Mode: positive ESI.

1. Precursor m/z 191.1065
63.027:1 83.049:4[C5H7O+] 91.054:1[C7H7+] 99.044:6[C5H7O2+ loss of C7H8] 101.023:8 101.059:2[C5H9O2+ loss of C7H6] 107.049:1[C7H7O+ loss of C5H8O] 107.085:1[C8H11+ loss of C4H4O2] 111.044:6[C6H7O2+ loss of C6H8] 117.070:1[C9H9+ loss of C3H6O2] 119.034:1 119.049:1[C8H7O+ loss of C4H8O] 121.065:2[C8H9O+ loss of C4H6O] 127.075:2[C7H11O2+ loss of C5H4] 129.018:2 129.054:20 131.086:1[C10H11+ loss of C2H4O2] 135.044:2[C8H7O2+ loss of C4H8] 135.080:2[C9H11O+ loss of C3H4O] 135.117:1[C10H15+ loss of C2O2] 145.064:3[C10H9O+ loss of C2H6O] 145.101:3[C11H13+ loss of CH2O2] 147.080:1[C10H11O+ loss of C2H4O] 149.060:2[C9H9O2+ loss of C3H6] 149.096:3[C10H13O+ loss of C2H2O] 163.039:3 163.075:5[C10H11O2+ loss of C2H4] 163.087:1 163.112:4[C11H15O+ loss of CO] 173.023:1 173.059:3 173.071:1 173.096:3[C12H13O+ loss of H2O] 173.107:1 173.133:1 191.105:100[C12H15O2+ precursor]
Annotation: Best ion formula, uncertain: C12H15O2+. Confidence 0.89. Observed at 0.6 min.
Candidates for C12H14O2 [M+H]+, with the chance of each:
46% Ligustilide, CCCC=C1OC(=O)C2=C1CCC=C2
54% other

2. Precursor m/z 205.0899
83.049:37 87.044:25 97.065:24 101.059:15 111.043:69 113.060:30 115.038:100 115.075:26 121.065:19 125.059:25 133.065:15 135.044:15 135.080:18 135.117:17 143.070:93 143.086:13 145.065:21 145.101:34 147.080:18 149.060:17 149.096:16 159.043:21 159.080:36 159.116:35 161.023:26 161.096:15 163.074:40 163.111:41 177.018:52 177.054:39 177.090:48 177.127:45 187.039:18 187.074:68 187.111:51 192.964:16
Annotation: By mass alone: 159.116 C12H15+, 143.070 C7H11O3+, 115.075 C6H11O2+, 115.038 C5H7O3+, 113.060 C6H9O2+, 101.059 C5H9O2+, 97.065 C6H9O+, 87.044 C4H7O2+. Observed at 0.9 min.

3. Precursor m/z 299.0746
54.053:1 59.950:1 64.073:1 75.985:1 79.003:1[CH3O4+] 79.054:1[C6H7+] 81.055:1 91.037:1 100.085:1 116.092:1 139.037:1[C5H8NaO3+] 144.088:1 155.032:2[C5H8NaO4+] 155.204:1 163.074:1 169.047:2[C6H10NaO4+] 169.085:2[C9H13O3+] 171.026:2[C5H8NaO5+] 193.084:1 197.042:3 207.064:1[C11H11O4+ loss of H5NaO4] 209.079:2 216.069:1 237.072:5[C10H14NaO5+ loss of CH2O3] 237.108:1 239.054:3[C11H11O6+ loss of H5NaO2] 244.285:1 253.068:7[C10H14NaO6+ loss of CH2O2] 255.083:3[C10H16NaO6+ loss of CO2] 263.051:1 267.047:1[C10H12NaO7+ loss of CH4O] 281.064:14 281.100:3 299.074:100[C11H16NaO8+ precursor]
Annotation: Ion C11H16NaO8+, likely [M+Na]+ of C11H16O8; structure open. Confidence 0.94. Observed at 1.9 min.

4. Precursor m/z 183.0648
81.069:1[C6H9+] 95.049:4[C6H7O+ loss of C3H4O3] 95.085:3[C7H11+ loss of C2O4] 99.044:4[C5H7O2+ loss of C4H4O2] 105.033:8[C7H5O+ loss of C2H6O3] 105.866:1 109.064:3[C7H9O+ loss of C2H2O3] 109.101:1 113.023:1[C5H5O3+ loss of C4H6O] 113.059:3[C6H9O2+ loss of C3H2O2] 119.085:2 123.043:5[C7H7O2+ loss of C2H4O2] 123.080:9 125.060:2[C7H9O2+ loss of C2H2O2] 126.951:1 127.039:1[C6H7O3+ loss of C3H4O] 127.075:1[C7H11O2+ loss of C2O2] 137.059:8[C8H9O2+ loss of CH2O2] 137.096:7 139.075:1[C8H11O2+ loss of CO2] 141.055:4[C7H9O3+ loss of C2H2O] 141.074:2 141.091:3 149.992:1 151.039:3[C8H7O3+ loss of CH4O] 155.048:1 155.069:3[C8H11O3+ loss of CO] 155.085:2 155.106:2 155.117:1 155.974:2 165.055:5[C9H9O3+ loss of H2O] 165.091:10 177.956:1 181.205:1 183.065:100[C9H11O4+ precursor]
Annotation: Ion C9H11O4+, likely [M+H]+ of C9H10O4; structure open. Confidence 0.71. Observed at 2.4 min.

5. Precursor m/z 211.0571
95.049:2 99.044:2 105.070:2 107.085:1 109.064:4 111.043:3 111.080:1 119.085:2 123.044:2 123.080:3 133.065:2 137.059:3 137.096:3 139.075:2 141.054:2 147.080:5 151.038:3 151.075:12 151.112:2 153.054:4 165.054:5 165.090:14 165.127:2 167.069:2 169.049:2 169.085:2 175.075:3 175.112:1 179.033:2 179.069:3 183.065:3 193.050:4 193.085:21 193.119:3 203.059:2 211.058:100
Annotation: By mass alone: 141.054 C7H9O3+, 111.080 C7H11O+, 109.064 C7H9O+, 99.044 C5H7O2+, 95.049 C6H7O+. Observed at 2.6 min.

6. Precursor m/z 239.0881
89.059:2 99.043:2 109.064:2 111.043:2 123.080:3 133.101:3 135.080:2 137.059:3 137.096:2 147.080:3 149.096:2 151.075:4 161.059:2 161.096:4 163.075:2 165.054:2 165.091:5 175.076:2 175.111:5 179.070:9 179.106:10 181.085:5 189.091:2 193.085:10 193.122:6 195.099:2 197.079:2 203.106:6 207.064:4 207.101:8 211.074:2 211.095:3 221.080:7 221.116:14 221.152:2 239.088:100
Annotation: Best ion formula, uncertain: C10H16NaO5+. The call may need more than this one scan. Observed at 4.1 min.

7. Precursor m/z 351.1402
161.094:1 165.052:1[C7H10NaO3+] 165.089:1 177.089:1[C11H13O2+] 179.068:2[C8H12NaO3+] 181.046:1[C7H10NaO4+] 191.105:1 193.083:2[C9H14NaO3+] 195.062:2[C8H12NaO4+] 207.098:2[C10H16NaO3+] 209.077:2[C9H14NaO4+] 219.098:1[C11H16NaO3+] 221.078:1[C10H14NaO4+] 223.093:1[C10H16NaO4+] 233.113:2[C12H18NaO3+] 235.094:2[C11H16NaO4+] 237.071:2 247.093:2[C12H16NaO4+] 247.129:2[C13H20NaO3+] 251.087:2[C11H16NaO5+] 263.125:2[C13H20NaO4+ loss of C3H4O3] 265.103:2[C12H18NaO5+ loss of C4H6O2] 269.152:1 275.124:2[C14H20NaO4+ loss of C2H4O3] 277.103:2[C13H18NaO5+ loss of C3H6O2] 279.118:1[C13H20NaO5+ loss of C3H4O2] 287.162:2 291.119:6[C14H20NaO5+ loss of C2H4O2] 291.156:2 305.135:3[C15H22NaO5+ loss of CH2O2] 307.150:3[C15H24NaO5+ loss of CO2] 315.157:2 319.114:4[C15H20NaO6+ loss of CH4O] 333.130:3[C16H22NaO6+ loss of H2O] 333.167:5 351.139:100[C16H24NaO7+ precursor]
Annotation: Ion C16H24NaO7+, likely [M+Na]+ of C16H24O7; structure open. Confidence 0.79. Observed at 5.3 min.

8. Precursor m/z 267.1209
95.085:1[C7H11+] 99.043:2[C5H7O2+] 113.059:1[C6H9O2+] 119.085:1[C9H11+] 121.100:1[C9H13+] 123.080:2[C8H11O+] 127.075:1[C7H11O2+] 137.059:2[C8H9O2+] 137.095:2[C9H13O+] 147.080:2[C10H11O+] 149.095:1[C10H13O+] 151.075:3[C9H11O2+] 161.095:1[C11H13O+] 165.090:2[C10H13O2+] 175.076:1[C11H11O2+ loss of CH9NaO3] 179.106:2[C11H15O2+ loss of CH5NaO3] 189.090:3[C12H13O2+ loss of H7NaO3] 189.127:2 193.085:3[C11H13O3+ loss of CH7NaO2] 193.122:2[C12H17O2+ loss of H3NaO3] 203.106:2 203.142:2 207.064:2 207.100:9[C12H15O3+ loss of H5NaO2] 207.137:3 209.115:2[C12H17O3+ loss of H3NaO2] 221.116:3 221.152:3 223.074:2 231.101:2 231.137:5 235.094:5 239.069:1 249.111:4 249.147:10 267.119:100[C12H20NaO5+ precursor]
Annotation: Best ion formula, uncertain: C12H20NaO5+. The call may need more than this one scan. Confidence 0.59. Observed at 5.7 min.

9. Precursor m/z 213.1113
93.070:7[C7H9+] 97.064:7[C6H9O+] 107.085:12[C8H11+] 109.064:7[C7H9O+] 111.044:10[C6H7O2+] 111.080:11[C7H11O+] 121.101:7[C9H13+ loss of C2H4O4] 125.059:7[C7H9O2+ loss of C4H8O2] 125.095:10[C8H13O+ loss of C3H4O3] 135.080:32[C9H11O+ loss of C2H6O3] 135.116:11[C10H15+ loss of CH2O4] 139.075:30[C8H11O2+ loss of C3H6O2] 149.095:7[C10H13O+ loss of CH2O2 + H2O] 153.054:16[C8H9O3+ loss of C3H8O] 153.090:49[C9H13O2+ loss of C2H4O2] 153.127:7 157.064:9 157.101:12 163.075:13[C10H11O2+ loss of CH6O2] 163.111:8 167.069:9[C9H11O3+ loss of C2H6O] 167.106:19[C10H15O2+ loss of CH2O2] 171.079:10 171.116:8 177.090:12[C11H13O2+ loss of 2 H2O] 181.048:7 181.085:45[C10H13O3+ loss of CH4O] 181.122:15 185.059:12 185.095:34 185.130:13 195.080:7 195.101:27[C11H15O3+ loss of H2O] 195.116:8 195.137:9 213.110:100[C11H17O4+ precursor]
Annotation: Ion C11H17O4+, likely [M+H]+ of C11H16O4; structure open. Confidence 0.75. Observed at 5.7 min.

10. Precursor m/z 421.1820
123.080:2[C8H11O+] 165.053:2[C9H9O3+] 177.090:2[C11H13O2+] 193.084:2[C11H13O3+] 195.063:3 205.084:2 207.100:2[C12H15O3+] 209.079:3 219.099:2[C11H16NaO3+] 221.079:3[C12H13O4+] 223.094:3[C10H16NaO4+] 225.074:2[C11H13O5+] 235.094:3[C11H16NaO4+] 237.074:2[C12H13O5+] 251.090:2[C13H15O5+] 253.068:2 263.089:2 263.126:2 265.105:2 279.120:2 293.136:2 303.158:2[C18H23O4+] 317.135:3[C16H22NaO5+] 317.172:2 333.133:2[C18H21O6+ loss of C2H9NaO2] 333.203:2[C18H30NaO4+ loss of C2O4] 345.166:2[C18H26NaO5+ loss of C2H4O3] 359.182:2[C19H28NaO5+ loss of CH2O3] 361.160:5[C18H26NaO6+ loss of C2H4O2] 375.177:2[C19H28NaO6+ loss of CH2O2] 377.156:3[C18H26NaO7+ loss of C2H4O] 377.192:4[C19H30NaO6+ loss of CO2] 389.159:4 403.172:3[C20H28NaO7+ loss of H2O] 403.210:2 421.180:100[C20H30NaO8+ precursor]
Annotation: Best ion formula, uncertain: C20H30NaO8+. Confidence 0.84. Observed at 6.0 min.

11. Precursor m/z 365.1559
113.059:1[C6H9O2+] 179.068:1 179.106:1[C11H15O2+] 181.084:2[C10H13O3+] 193.084:3[C9H14NaO3+] 195.062:2[C8H12NaO4+] 207.100:1[C12H15O3+] 209.078:2[C9H14NaO4+] 219.100:1[C13H15O3+] 221.080:1[C12H13O4+] 221.114:2[C11H18NaO3+] 223.093:1[C10H16NaO4+] 235.095:2[C13H15O4+] 237.109:2[C11H18NaO4+] 247.130:1[C13H20NaO3+] 249.109:2[C12H18NaO4+] 251.125:2[C12H20NaO4+] 261.108:1[C13H18NaO4+] 261.146:2[C14H22NaO3+] 265.105:1 277.140:1[C14H22NaO4+ loss of C3H4O3] 289.142:1[C17H21O4+ loss of H5NaO3] 301.178:1 303.193:1 305.136:5[C15H22NaO5+ loss of C2H4O2] 305.173:2 307.150:1[C15H24NaO5+ loss of C2H2O2] 319.152:2 319.188:1 321.131:1 321.166:3[C16H26NaO5+ loss of CO2] 333.130:3[C16H22NaO6+ loss of CH4O] 333.168:2 347.146:3[C17H24NaO6+ loss of H2O] 347.183:4 365.156:100[C17H26NaO7+ precursor]
Annotation: Ion C17H26NaO7+, likely [M+Na]+ of C17H26O7; structure open. Confidence 0.78. Observed at 6.2 min.

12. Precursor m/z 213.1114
93.069:12[C7H9+] 95.085:10[C7H11+] 99.044:8[C5H7O2+] 107.085:19[C8H11+] 109.064:10[C7H9O+] 111.080:9[C7H11O+] 117.069:8[C9H9+ loss of C2H8O4] 121.064:9[C8H9O+ loss of C3H8O3] 125.059:11[C7H9O2+ loss of C4H8O2] 125.095:9[C8H13O+ loss of C3H4O3] 135.080:61[C9H11O+ loss of C2H6O3] 139.075:22[C8H11O2+ loss of C3H6O2] 143.085:8 149.131:8 153.054:17[C8H9O3+ loss of C3H8O] 153.090:87[C9H13O2+ loss of C2H4O2] 153.127:11 155.069:17[C8H11O3+ loss of C3H6O] 157.064:7 157.100:20 163.075:58[C10H11O2+ loss of CH6O2] 167.070:10[C9H11O3+ loss of C2H6O] 167.085:11 167.105:15[C10H15O2+ loss of CH2O2] 167.142:8 171.080:15 171.116:13 177.090:11[C11H13O2+ loss of 2 H2O] 181.085:95[C10H13O3+ loss of CH4O] 185.059:20 185.095:36 185.133:14 195.103:24 195.137:22 199.096:100[C10H15O4+ loss of CH2] 213.110:99[C11H17O4+ precursor]
Annotation: Ion C11H17O4+, likely [M+H]+ of C11H16O4; structure open. Confidence 0.75. Observed at 6.3 min.

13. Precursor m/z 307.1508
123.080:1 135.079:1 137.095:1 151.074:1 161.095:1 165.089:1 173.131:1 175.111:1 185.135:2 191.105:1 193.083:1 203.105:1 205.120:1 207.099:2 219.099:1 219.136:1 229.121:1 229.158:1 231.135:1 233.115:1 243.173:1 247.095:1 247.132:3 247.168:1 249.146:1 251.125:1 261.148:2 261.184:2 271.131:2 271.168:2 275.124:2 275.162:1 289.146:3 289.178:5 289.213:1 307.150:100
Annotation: Best ion formula, uncertain: C15H24NaO5+. Another ion of the same compound would help confirm this. Observed at 7.1 min.

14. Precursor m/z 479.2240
151.075:4[C9H11O2+] 161.095:4[C11H13O+] 163.072:4[C8H12NaO2+] 193.083:4[C9H14NaO3+] 207.099:4[C10H16NaO3+] 209.078:6[C9H14NaO4+] 221.078:4[C10H14NaO4+] 221.115:6[C11H18NaO3+] 223.093:4[C10H16NaO4+] 237.109:4[C11H18NaO4+] 249.110:4 251.088:5[C11H16NaO5+] 251.124:5[C12H20NaO4+] 253.105:4[C13H17O5+] 263.124:4[C13H20NaO4+] 265.103:4[C12H18NaO5+] 267.119:4[C12H20NaO5+] 279.118:5[C13H20NaO5+] 281.096:4 291.155:3[C15H24NaO4+] 293.136:4 305.134:3[C15H22NaO5+] 307.149:4[C15H24NaO5+] 309.130:4[C14H22NaO6+] 321.130:4[C15H22NaO6+] 321.166:4[C16H26NaO5+] 323.144:3[C15H24NaO6+] 349.161:4[C17H26NaO6+] 375.176:4[C19H28NaO6+] 375.212:5[C20H32NaO5+] 377.191:4[C19H30NaO6+] 391.171:4[C19H28NaO7+ loss of C4H8O2] 419.201:5[C21H32NaO7+ loss of C2H4O2] 435.233:5[C22H36NaO7+ loss of CO2] 461.206:4 479.221:100[C23H36NaO9+ precursor]
Annotation: Best ion formula, uncertain: C23H36NaO9+. Confidence 0.58. Observed at 7.5 min.

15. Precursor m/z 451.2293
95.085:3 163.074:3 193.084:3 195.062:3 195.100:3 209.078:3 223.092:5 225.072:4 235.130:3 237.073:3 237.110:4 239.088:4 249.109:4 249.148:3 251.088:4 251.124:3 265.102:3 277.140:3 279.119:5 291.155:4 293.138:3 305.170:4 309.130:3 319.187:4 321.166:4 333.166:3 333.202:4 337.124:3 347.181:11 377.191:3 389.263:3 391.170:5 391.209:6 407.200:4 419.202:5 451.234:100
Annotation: Losses from the precursor: CH4O to 419.202, C2H4O2 to 391.209, C5H8O4 to 319.187. By mass alone: 95.085 C7H11+. Candidate ion formulas, none certain: C22H36NaO8+ (95% of fragment height). Observed at 7.8 min.

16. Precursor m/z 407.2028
123.042:2[C5H8NaO2+] 135.080:2[C9H11O+] 163.074:2[C10H11O2+] 163.110:2[C9H16NaO+] 165.089:2[C10H13O2+] 191.105:2 193.083:2[C9H14NaO3+] 207.099:2[C10H16NaO3+] 209.077:2[C9H14NaO4+] 221.078:2[C10H14NaO4+] 221.115:3[C11H18NaO3+] 223.094:2[C10H16NaO4+] 225.073:2[C9H14NaO5+] 235.131:3[C12H20NaO3+] 237.110:2[C13H17O4+] 239.089:2[C10H16NaO5+] 247.130:2[C13H20NaO3+] 249.110:2[C14H17O4+] 249.147:2[C15H21O3+] 251.125:2[C12H20NaO4+] 263.126:2[C15H19O4+] 277.141:2[C14H22NaO4+] 293.134:2[C14H22NaO5+] 293.171:2[C15H26NaO4+] 303.156:4[C16H24NaO4+] 303.192:2[C17H28NaO3+] 319.188:2 345.238:2 347.182:7[C18H28NaO5+ loss of C2H4O2] 349.198:2 361.197:2[C19H30NaO5+ loss of CH2O2] 363.212:4[C19H32NaO5+ loss of CO2] 375.177:2[C19H28NaO6+ loss of CH4O] 389.191:2[C20H30NaO6+ loss of H2O] 389.232:4 407.201:100[C20H32NaO7+ precursor]
Annotation: Best ion formula, uncertain: C20H32NaO7+. Confidence 0.87. Observed at 7.9 min.

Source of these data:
Source given for the study: environmental samples
MS platform: LTQ Orbitrap Elite
Run details: material: sea spray aerosol on filter
Study: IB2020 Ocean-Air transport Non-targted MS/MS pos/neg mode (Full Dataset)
